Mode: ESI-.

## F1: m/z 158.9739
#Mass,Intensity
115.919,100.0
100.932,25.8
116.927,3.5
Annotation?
Likely inorganic or metal-containing ion. Confidence 0.80. Eluted at 5.4 min. Collision energy 30.

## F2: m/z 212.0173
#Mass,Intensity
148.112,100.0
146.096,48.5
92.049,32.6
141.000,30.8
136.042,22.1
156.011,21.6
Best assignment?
No confident formula. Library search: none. The spectrum may be mixed. Eluted at 5.4 min. Collision energy 30.

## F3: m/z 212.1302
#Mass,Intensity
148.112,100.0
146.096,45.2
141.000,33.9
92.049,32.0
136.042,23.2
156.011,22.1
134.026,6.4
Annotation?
Mass differences fit CH2O2 + H2O to 148.112. No confident formula. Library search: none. The spectrum may be mixed. Eluted at 5.4 min. Collision energy 30.

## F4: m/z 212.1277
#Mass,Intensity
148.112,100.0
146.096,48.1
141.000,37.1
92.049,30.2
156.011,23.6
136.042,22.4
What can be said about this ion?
No confident formula. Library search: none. The spectrum may be mixed. Eluted at 5.5 min. Collision energy 30.

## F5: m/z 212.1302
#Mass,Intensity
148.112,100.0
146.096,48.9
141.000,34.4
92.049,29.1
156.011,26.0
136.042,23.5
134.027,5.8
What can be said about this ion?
Mass differences fit CH2O2 + H2O to 148.112. No confident formula. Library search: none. The spectrum may be mixed. Eluted at 5.5 min. Collision energy 30.

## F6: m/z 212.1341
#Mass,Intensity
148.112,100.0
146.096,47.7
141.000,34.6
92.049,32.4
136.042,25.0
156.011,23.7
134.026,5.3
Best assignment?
No confident formula. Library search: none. The spectrum may be mixed. Eluted at 5.4 min. Collision energy 30.

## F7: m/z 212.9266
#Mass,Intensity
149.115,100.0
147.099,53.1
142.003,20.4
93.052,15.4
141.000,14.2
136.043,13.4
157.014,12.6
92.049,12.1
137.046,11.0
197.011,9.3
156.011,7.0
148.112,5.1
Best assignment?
No confident formula. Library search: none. The spectrum may be mixed. Eluted at 5.5 min. Collision energy 30.

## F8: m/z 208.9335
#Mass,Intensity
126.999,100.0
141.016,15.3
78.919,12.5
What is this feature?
Likely inorganic or metal-containing ion. A better scan would help confirm this. Confidence 0.78. Eluted at 5.5 min. Collision energy 30.

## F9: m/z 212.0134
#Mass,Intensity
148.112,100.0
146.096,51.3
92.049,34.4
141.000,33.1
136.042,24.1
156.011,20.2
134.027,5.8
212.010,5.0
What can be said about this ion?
No confident formula. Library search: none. The spectrum may be mixed. Eluted at 5.4 min. Collision energy 30.

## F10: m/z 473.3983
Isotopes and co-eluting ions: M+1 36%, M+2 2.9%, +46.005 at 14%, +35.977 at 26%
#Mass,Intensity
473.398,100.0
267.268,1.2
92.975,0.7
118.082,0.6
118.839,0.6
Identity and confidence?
The ion is C31H53O3-. A better scan would help confirm this. Eluted at 5.5 min. Collision energy 30.

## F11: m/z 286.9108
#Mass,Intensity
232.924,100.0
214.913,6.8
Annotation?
Likely inorganic or metal-containing ion. A better scan would help confirm this. Confidence 0.73. Eluted at 5.5 min. Collision energy 30.

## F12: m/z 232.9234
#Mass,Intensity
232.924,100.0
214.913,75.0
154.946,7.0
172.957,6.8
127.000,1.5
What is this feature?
Likely inorganic or metal-containing ion. Confidence 0.80. Eluted at 5.4 min. Collision energy 30.

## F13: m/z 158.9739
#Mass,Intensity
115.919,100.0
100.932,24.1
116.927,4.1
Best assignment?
Likely inorganic or metal-containing ion. Confidence 0.80. Eluted at 5.5 min. Collision energy 30.

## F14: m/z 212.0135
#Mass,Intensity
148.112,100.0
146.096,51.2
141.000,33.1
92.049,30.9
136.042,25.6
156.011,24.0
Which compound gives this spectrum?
No confident formula. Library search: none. The spectrum may be mixed. Eluted at 5.5 min. Collision energy 30.

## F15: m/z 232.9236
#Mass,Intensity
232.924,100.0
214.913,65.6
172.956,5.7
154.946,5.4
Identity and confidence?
Likely inorganic or metal-containing ion. Confidence 0.80. Eluted at 5.4 min. Collision energy 30.

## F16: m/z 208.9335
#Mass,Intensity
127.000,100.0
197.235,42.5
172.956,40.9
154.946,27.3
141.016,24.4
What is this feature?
Likely inorganic or metal-containing ion. A better scan would help confirm this. Confidence 0.77. Eluted at 5.4 min. Collision energy 30.

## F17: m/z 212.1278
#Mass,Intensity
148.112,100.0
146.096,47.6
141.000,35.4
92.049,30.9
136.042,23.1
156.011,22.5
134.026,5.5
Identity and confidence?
No confident formula. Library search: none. The spectrum may be mixed. Eluted at 5.5 min. Collision energy 30.

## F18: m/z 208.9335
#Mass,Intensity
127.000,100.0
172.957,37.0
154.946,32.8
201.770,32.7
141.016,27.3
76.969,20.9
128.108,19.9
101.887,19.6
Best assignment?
Likely inorganic or metal-containing ion. A better scan would help confirm this. Confidence 0.77. Eluted at 5.4 min. Collision energy 30.

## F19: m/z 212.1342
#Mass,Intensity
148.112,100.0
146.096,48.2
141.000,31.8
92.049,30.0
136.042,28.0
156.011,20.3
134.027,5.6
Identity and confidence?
No confident formula. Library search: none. The spectrum may be mixed. Eluted at 5.5 min. Collision energy 30.

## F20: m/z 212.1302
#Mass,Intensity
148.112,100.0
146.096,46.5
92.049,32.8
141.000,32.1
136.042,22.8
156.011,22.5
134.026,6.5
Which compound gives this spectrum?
Mass differences fit CH2O2 + H2O to 148.112. Ranked ion formulas (unconfirmed): C11H18NO3-, score 0.77. The first would be C11H19NO3 as [M-H]-. If C11H18NO3-: assigned ions: 148.112 C10H14N-, 146.096 C10H12N-, 92.049 C6H6N-. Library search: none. The spectrum may be mixed. Eluted at 5.4 min. Collision energy 30.

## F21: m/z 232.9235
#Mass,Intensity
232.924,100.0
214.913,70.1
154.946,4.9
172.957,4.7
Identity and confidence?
Likely inorganic or metal-containing ion. Confidence 0.80. Eluted at 5.5 min. Collision energy 30.

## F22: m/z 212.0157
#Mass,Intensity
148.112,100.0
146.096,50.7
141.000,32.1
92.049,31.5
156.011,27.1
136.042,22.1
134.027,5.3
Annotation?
No confident formula. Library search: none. The spectrum may be mixed. Eluted at 5.4 min. Collision energy 30.

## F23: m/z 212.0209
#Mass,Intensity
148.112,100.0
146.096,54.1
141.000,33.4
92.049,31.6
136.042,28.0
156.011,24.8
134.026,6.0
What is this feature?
No confident formula. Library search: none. The spectrum may be mixed. Eluted at 5.4 min. Collision energy 30.

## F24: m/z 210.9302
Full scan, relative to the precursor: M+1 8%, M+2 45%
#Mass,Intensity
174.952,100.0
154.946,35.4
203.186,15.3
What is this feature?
Likely inorganic or metal-containing ion. A better scan would help confirm this. Confidence 0.76. Eluted at 5.4 min. Collision energy 30.

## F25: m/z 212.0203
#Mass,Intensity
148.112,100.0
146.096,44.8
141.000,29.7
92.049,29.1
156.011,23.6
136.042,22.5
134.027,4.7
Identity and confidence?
No confident formula. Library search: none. The spectrum may be mixed. Eluted at 5.4 min. Collision energy 30.

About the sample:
Organism: Homo sapiens
Acquired on: Thermo Q Exactive Plus Orbitrap
Method: CSH, negative mode
Material: jejunum lumen supernatant
Time: time point 2
Sample metadata: factor: Time point 2
Title: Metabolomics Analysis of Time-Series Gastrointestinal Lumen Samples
